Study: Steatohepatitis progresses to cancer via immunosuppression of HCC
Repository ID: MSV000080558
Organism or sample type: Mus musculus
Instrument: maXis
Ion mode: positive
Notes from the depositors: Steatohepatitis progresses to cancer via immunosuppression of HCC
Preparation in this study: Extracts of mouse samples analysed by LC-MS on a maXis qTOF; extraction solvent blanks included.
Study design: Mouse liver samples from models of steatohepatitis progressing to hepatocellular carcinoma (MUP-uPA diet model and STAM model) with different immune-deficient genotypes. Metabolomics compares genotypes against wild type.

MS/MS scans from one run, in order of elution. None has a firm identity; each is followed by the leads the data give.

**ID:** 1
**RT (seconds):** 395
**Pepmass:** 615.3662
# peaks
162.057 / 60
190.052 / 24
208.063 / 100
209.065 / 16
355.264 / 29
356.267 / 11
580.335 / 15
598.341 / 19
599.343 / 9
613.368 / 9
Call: Tentative composition C34H51N2O8+. (p = 0.65).
Fragment ions: 598.341 C34H48NO8+ (loss of NH3) | 208.063 C10H10NO4+ | 190.052 C10H8NO3+ | 162.057 C9H8NO2+

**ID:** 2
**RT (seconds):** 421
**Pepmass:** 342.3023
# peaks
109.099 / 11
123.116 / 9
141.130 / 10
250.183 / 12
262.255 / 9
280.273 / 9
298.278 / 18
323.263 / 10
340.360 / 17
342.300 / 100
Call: Tentative composition C20H40NO3+.

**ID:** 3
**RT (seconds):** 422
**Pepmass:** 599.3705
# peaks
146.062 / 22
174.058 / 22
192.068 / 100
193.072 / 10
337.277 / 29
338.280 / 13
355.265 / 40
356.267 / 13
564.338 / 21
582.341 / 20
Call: Tentative composition C34H51N2O7+. Another ion of the same compound would help confirm this. (p = 0.59).
Fragment ions: 582.341 C34H48NO7+ (loss of NH3) | 564.338 C34H46NO6+ (loss of H2O + NH3) | 355.265 C24H35O2+ | 337.277 C21H37O3+ | 192.068 C10H10NO3+
